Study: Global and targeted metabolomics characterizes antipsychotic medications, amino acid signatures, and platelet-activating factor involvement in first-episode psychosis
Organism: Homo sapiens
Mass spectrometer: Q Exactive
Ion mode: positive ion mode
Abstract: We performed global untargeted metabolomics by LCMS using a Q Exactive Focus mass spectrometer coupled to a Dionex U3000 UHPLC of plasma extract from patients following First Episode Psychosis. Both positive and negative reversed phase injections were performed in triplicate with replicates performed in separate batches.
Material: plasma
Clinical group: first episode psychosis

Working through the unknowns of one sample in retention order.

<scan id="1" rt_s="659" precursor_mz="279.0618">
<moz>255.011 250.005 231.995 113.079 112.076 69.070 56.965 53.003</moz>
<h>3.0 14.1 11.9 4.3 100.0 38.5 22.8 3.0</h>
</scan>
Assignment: Low-mass fragments fit 69.070 C5H9+. No confident formula. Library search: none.

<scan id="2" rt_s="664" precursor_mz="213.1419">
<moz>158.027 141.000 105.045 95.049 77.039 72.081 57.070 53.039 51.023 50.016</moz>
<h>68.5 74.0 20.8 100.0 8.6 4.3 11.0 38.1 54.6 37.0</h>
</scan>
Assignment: Low-mass fragments fit 57.070 C4H9+, 53.039 C4H5+, 51.023 C4H3+. No confident formula. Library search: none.

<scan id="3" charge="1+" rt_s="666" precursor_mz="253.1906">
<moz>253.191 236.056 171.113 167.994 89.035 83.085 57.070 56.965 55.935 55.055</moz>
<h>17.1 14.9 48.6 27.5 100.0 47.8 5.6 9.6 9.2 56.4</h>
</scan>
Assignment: Tentatively N,N'-Dicyclohexyloxamide, O=C(NC1CCCCC1)C(=O)NC1CCCCC1 (C14H24N2O2, [M+H]+). Confidence 0.61.
Peaks: 253.191 C14H25N2O2+ (precursor); 171.113 C8H15N2O2+ loss of C6H10; 89.035 C2H5N2O2+ loss of C12H20; 83.085 C6H11+ loss of C8H14N2O2; 57.070 C4H9+ loss of C10H16N2O2; 55.055 C4H7+ loss of C10H18N2O2
Chance of each structure for C14H24N2O2 [M+H]+: N,N'-Dicyclohexyloxamide, O=C(NC1CCCCC1)C(=O)NC1CCCCC1 61%; something else 39%

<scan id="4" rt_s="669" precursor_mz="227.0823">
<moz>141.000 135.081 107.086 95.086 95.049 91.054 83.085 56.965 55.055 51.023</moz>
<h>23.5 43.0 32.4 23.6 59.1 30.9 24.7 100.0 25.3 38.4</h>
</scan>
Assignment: Low-mass fragments fit 135.081 C9H11O+, 107.086 C8H11+, 95.086 C7H11+, 95.049 C6H7O+, 91.054 C7H7+, 83.085 C6H11+, 55.055 C4H7+, 51.023 C4H3+. Often a marker: 91.054 (benzyl or tropylium); isomers are possible. No confident formula. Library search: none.

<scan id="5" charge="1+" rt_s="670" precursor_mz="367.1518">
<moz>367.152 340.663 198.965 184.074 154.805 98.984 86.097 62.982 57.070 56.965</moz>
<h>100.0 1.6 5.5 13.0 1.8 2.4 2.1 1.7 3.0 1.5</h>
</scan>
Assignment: Low-mass fragments fit 86.097 C5H12N+, 57.070 C4H9+. No confident formula. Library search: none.

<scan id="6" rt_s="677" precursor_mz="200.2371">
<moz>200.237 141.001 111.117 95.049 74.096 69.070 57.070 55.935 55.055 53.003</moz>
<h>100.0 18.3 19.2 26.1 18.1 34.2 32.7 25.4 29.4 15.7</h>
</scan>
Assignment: Tentative composition C13H30N+.

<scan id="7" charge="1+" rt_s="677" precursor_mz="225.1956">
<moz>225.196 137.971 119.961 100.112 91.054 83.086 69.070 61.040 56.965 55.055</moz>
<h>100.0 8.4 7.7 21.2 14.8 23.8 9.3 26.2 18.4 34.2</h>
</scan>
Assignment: [M+H]+ of C13H24N2O; a weak lead is Dicyclohexylurea, O=C(NC1CCCCC1)NC1CCCCC1 or something close to it. Confidence 0.59.
Peaks: 225.196 C13H25N2O+ (precursor); 100.112 C6H14N+ loss of C7H11NO; 91.054 C7H7+ loss of C6H18N2O; 83.086 C6H11+ loss of C7H14N2O; 69.070 C5H9+ loss of C8H16N2O; 55.055 C4H7+ loss of C9H18N2O
Chance of each structure for C13H24N2O [M+H]+: Dicyclohexylurea, O=C(NC1CCCCC1)NC1CCCCC1 24%; something else 76%

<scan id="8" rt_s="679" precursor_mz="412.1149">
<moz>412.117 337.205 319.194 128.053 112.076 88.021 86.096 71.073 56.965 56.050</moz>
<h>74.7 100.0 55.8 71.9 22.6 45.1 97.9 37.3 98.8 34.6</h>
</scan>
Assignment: Low-mass fragments fit 112.076 C6H10NO+, 86.096 C5H12N+, 56.050 C3H6N+. No confident formula. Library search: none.

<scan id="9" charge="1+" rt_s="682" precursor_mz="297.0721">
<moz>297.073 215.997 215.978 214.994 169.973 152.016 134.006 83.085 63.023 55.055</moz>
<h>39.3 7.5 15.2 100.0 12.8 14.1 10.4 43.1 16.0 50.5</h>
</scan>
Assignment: Tentatively N-cyclohexyl-1,3-benzothiazole-2-sulfonamide, O=S(=O)(NC1CCCCC1)c1nc2ccccc2s1 (C13H16N2O2S2, [M+H]+). Confidence 0.55.
Peaks: 297.073 C13H17N2O2S2+ (precursor); 214.994 C7H7N2O2S2+ loss of C6H10; 169.973 C6H4NOS2+ loss of C7H13NO; 152.016 C7H6NOS+ loss of C6H11NOS; 134.006 C7H4NS+ loss of C6H13NO2S; 83.085 C6H11+; 63.023 C5H3+; 55.055 C4H7+
Chance of each structure for C13H16N2O2S2 [M+H]+: N-cyclohexyl-1,3-benzothiazole-2-sulfonamide, O=S(=O)(NC1CCCCC1)c1nc2ccccc2s1 55%; something else 45%

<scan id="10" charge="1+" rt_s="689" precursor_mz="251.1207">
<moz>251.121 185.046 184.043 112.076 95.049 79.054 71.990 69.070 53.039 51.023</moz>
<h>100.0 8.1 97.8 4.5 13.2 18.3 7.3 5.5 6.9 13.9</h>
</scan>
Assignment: Low-mass fragments fit 95.049 C6H7O+, 79.054 C6H7+, 69.070 C5H9+, 53.039 C4H5+, 51.023 C4H3+. No confident formula. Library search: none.

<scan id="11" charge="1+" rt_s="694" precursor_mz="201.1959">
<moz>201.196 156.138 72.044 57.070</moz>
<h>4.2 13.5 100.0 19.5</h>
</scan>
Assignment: Likely 1,1-dibutyl-3,3-dimethylurea, CCCCN(CCCC)C(=O)N(C)C (C11H24N2O, [M+H]+). Confidence 0.77.
Peaks: 201.196 C11H25N2O+ (precursor); 156.138 C9H18NO+ loss of C2H7N; 72.044 C3H6NO+ loss of C8H19N; 57.070 C4H9+ (piece *CCCC)
Chance of each structure for C11H24N2O [M+H]+: 1,1-dibutyl-3,3-dimethylurea, CCCCN(CCCC)C(=O)N(C)C 77%; something else 23%

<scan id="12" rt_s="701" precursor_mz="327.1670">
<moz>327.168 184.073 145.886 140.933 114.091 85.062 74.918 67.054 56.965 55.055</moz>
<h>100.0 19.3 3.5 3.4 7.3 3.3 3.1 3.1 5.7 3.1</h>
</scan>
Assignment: Low-mass fragments fit 114.091 C6H12NO+, 67.054 C5H7+, 55.055 C4H7+. No confident formula. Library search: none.

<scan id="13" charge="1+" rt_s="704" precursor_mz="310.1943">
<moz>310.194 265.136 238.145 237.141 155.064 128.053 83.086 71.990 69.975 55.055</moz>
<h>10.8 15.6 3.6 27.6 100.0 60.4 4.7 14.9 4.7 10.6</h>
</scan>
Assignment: Tentative composition C16H28N3OS+. Confidence 0.67.
Peaks: 310.194 C16H28N3OS+ (precursor); 265.136 C14H21N2OS+ loss of C2H7N; 237.141 C13H21N2S+ loss of C3H7NO; 155.064 C7H11N2S+ loss of C9H17NO; 128.053 C6H10NS+ loss of C10H18N2O; 83.086 C6H11+; 71.990 C2H2NS+; 69.975 C2NS+; 55.055 C4H7+

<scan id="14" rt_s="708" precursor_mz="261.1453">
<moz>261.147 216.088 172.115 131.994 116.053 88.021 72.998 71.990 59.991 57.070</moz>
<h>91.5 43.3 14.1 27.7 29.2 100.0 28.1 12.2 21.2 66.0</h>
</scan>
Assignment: Neutral losses: C2H7N to 216.088. Formula candidates: C12H25N2S2+, score 0.77. The first would be C12H24N2S2 as [M+H]+. If C12H25N2S2+: peaks explained: 216.088 C10H18NS2+, 172.115 C9H18NS+, 131.994 C4H6NS2+, 116.053 C5H10NS+, 88.021 C3H6NS+, 71.990 C2H2NS+, 59.991 CH2NS+, 57.070 C4H9+. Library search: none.

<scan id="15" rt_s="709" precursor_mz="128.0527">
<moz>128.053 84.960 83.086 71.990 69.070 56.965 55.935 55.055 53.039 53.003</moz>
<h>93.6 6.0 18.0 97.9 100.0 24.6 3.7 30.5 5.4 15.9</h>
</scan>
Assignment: Ion formula C6H10NS+; adduct and structure open. Likely class: Isothiocyanates. Confidence 1.00.
Peaks: 128.053 C6H10NS+ (precursor); 71.990 C2H2NS+ loss of C4H8; 69.070 C5H9+ loss of CHNS; 55.055 C4H7+ loss of C2H3NS; 53.039 C4H5+ loss of C2H5NS

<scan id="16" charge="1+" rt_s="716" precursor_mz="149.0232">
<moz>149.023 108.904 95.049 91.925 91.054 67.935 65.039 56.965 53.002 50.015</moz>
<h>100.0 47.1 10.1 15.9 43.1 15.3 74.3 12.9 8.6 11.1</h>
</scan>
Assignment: Tentative composition C8H5O3+. This spectrum alone may not be enough to confirm it.

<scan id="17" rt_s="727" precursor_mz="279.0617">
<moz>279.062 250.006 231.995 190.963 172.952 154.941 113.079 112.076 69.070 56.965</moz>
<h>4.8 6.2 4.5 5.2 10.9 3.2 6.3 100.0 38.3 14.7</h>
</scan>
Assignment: Formula candidates: C13H15N2OS2+, score 0.54. The first would be C13H14N2OS2 as [M+H]+. If C13H15N2OS2+: assigned ions: 112.076 C6H10NO+, 69.070 C5H9+. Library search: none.

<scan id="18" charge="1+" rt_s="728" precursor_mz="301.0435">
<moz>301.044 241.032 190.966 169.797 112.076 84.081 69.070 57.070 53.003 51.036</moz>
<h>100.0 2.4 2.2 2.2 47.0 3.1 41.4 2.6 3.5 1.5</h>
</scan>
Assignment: Low-mass fragments fit 84.081 C5H10N+, 69.070 C5H9+, 57.070 C4H9+. Formula candidates: C7H14N2O9P+, score 0.10. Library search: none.

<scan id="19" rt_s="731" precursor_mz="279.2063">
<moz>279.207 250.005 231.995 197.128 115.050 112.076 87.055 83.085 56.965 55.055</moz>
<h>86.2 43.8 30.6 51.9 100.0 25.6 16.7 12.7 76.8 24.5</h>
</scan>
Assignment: Tentative composition C16H27N2O2+. Confidence 0.70.
Peaks: 279.207 C16H27N2O2+ (precursor); 197.128 C10H17N2O2+ loss of C6H10; 115.050 C4H7N2O2+ loss of C12H20; 112.076 C6H10NO+ loss of C10H17NO; 87.055 C3H7N2O+ loss of C13H20O; 83.085 C6H11+ loss of C10H16N2O2; 55.055 C4H7+
Chance of each structure for C16H26N2O2 [M+H]+: 1,3-dicyclohexyl-5-methylimidazolidine-2,4-dione, CC1C(=O)N(C2CCCCC2)C(=O)N1C1CCCCC1 31%; 1,4-dicyclohexylpiperazine-2,3-dione, O=C1C(=O)N(C2CCCCC2)CCN1C1CCCCC1 16%; 1,4-dicyclohexylpiperazine-2,5-dione, O=C1CN(C2CCCCC2)C(=O)CN1C1CCCCC1 3%; something else 50%

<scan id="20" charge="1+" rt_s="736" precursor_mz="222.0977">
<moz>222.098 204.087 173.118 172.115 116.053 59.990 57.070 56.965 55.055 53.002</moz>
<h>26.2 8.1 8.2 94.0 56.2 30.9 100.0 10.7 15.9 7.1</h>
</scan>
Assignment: Tentatively hydroxy N,N-dibutylcarbamodithioate, CCCCN(CCCC)C(=S)SO (C9H19NOS2, [M+H]+). Confidence 0.59.
Peaks: 222.098 C9H20NOS2+ (precursor); 204.087 C9H18NS2+ loss of H2O; 172.115 C9H18NS+ loss of H2OS; 116.053 C5H10NS+ loss of C4H10OS; 59.990 CH2NS+ loss of C8H18OS; 57.070 C4H9+ loss of C5H11NOS2; 55.055 C4H7+ loss of C5H13NOS2; 53.002 C3HO+ loss of C6H19NS2
Chance of each structure for C9H19NOS2 [M+H]+: hydroxy N,N-dibutylcarbamodithioate, CCCCN(CCCC)C(=S)SO 59%; something else 41%

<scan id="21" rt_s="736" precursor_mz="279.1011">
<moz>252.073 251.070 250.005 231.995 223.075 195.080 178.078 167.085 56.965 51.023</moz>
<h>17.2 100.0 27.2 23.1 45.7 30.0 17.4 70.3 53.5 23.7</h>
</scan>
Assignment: Tentatively 2-ethoxy-3-phenylnaphthalene-1,4-dione, CCOC1=C(c2ccccc2)C(=O)c2ccccc2C1=O (C18H14O3, [M+H]+). Confidence 0.51.
Peaks: 251.070 C16H11O3+ loss of C2H4; 223.075 C15H11O2+ loss of C3H4O; 195.080 C14H11O+ loss of C4H4O2; 178.078 C14H10+•; 167.085 C13H11+ loss of C5H4O3; 51.023 C4H3+
Chance of each structure for C18H14O3 [M+H]+: 2-ethoxy-3-phenylnaphthalene-1,4-dione, CCOC1=C(c2ccccc2)C(=O)c2ccccc2C1=O 51%; 2-ethoxy-6-phenylnaphthalene-1,4-dione, CCOC1=CC(=O)c2cc(-c3ccccc3)ccc2C1=O 5%; 2-ethoxy-5-phenylnaphthalene-1,4-dione, CCOC1=CC(=O)c2c(cccc2-c2ccccc2)C1=O 4%; something else 40%

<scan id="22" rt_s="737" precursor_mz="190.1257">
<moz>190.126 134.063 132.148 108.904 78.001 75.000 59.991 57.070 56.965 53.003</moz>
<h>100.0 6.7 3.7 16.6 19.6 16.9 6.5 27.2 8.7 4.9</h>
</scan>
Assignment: Tentative composition C9H20NOS+. This spectrum alone may not be enough to confirm it. Confidence 0.84.
Peaks: 190.126 C9H20NOS+ (precursor); 134.063 C5H12NOS+ loss of C4H8; 78.001 CH4NOS+ loss of C8H16; 59.991 CH2NS+ loss of C8H18O; 57.070 C4H9+ loss of C5H11NOS; 53.003 C3HO+ loss of C6H19NS

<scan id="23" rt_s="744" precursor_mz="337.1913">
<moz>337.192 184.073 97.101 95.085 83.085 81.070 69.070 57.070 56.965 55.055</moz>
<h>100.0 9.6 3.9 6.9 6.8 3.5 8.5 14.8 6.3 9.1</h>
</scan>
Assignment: Low-mass fragments fit 97.101 C7H13+, 95.085 C7H11+, 83.085 C6H11+, 81.070 C6H9+, 69.070 C5H9+, 57.070 C4H9+, 55.055 C4H7+. No confident formula. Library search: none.

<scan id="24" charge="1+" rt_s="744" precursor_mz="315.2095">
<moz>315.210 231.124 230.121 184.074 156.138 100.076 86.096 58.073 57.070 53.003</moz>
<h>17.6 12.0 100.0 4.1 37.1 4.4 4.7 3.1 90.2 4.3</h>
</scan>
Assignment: Formula candidates: C16H31N2O2S+, score 0.80. The first would be C16H30N2O2S as [M+H]+. If C16H31N2O2S+: peaks explained: 230.121 C11H20NO2S+, 156.138 C9H18NO+, 100.076 C5H10NO+, 86.096 C5H12N+, 57.070 C4H9+, 53.003 C3HO+. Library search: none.

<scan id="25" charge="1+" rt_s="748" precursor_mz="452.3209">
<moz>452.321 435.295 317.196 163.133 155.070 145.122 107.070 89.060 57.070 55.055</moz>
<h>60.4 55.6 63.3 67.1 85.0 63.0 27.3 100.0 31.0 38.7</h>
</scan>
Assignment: Tentatively Bis[2-(2-butoxyethoxy)ethyl] hexandioate, CCCCOCCOCCOC(=O)CCCCC(=O)OCCOCCOCCCC (C22H42O8, [M+NH4]+). Confidence 0.63.
Peaks: 452.321 C22H46NO8+ (precursor); 435.295 C22H43O8+ loss of NH3; 163.133 C8H19O3+; 155.070 C8H11O3+; 145.122 C8H17O2+; 107.070 C4H11O3+; 89.060 C4H9O2+; 57.070 C4H9+; 55.055 C4H7+
Chance of each structure for C22H42O8 [M+NH4]+: Bis[2-(2-butoxyethoxy)ethyl] hexandioate, CCCCOCCOCCOC(=O)CCCCC(=O)OCCOCCOCCCC 63%; bis[2-[2-(2-methylpropoxy)ethoxy]ethyl] hexanedioate, CC(C)COCCOCCOC(=O)CCCCC(=O)OCCOCCOCC(C)C 5%; something else 32%

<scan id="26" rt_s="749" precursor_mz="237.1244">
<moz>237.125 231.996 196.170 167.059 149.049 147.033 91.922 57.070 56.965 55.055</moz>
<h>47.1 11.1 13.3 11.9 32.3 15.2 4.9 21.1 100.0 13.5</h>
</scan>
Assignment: Tentative composition C12H22KO2+. This ion alone may not settle the call. Much of the strong signal is not assigned to this ion.

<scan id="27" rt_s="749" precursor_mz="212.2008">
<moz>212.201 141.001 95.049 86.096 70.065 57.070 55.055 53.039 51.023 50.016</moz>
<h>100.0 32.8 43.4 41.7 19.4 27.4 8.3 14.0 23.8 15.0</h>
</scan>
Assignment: Tentative composition C13H26NO+. Confidence 0.67.
Peaks: 212.201 C13H26NO+ (precursor); 95.049 C6H7O+ loss of C7H19N; 86.096 C5H12N+ loss of C8H14O; 70.065 C4H8N+ loss of C9H18O; 57.070 C4H9+ loss of C9H17NO; 55.055 C4H7+ loss of C9H19NO; 53.039 C4H5+ loss of C9H21NO; 51.023 C4H3+ loss of C9H23NO; 50.016 C4H2+•

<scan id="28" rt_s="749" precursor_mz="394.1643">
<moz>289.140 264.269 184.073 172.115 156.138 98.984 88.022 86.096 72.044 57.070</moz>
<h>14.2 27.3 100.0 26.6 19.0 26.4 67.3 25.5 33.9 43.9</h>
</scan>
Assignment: Low-mass fragments fit 156.138 C9H18NO+, 86.096 C5H12N+, 72.044 C3H6NO+, 57.070 C4H9+. No confident formula. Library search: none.

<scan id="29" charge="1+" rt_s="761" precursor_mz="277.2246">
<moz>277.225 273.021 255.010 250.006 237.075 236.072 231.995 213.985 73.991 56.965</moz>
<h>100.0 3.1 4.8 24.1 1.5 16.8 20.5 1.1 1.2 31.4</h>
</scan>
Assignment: Ion formula C15H30N2NaO+; adduct and structure open. This ion alone may not settle the call.

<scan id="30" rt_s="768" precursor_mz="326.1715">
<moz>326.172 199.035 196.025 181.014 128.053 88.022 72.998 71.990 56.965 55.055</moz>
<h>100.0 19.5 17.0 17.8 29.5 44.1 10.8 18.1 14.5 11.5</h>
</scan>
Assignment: Low-mass fragments fit 55.055 C4H7+. Formula candidates: C16H28N3S2+, score 0.31. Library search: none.
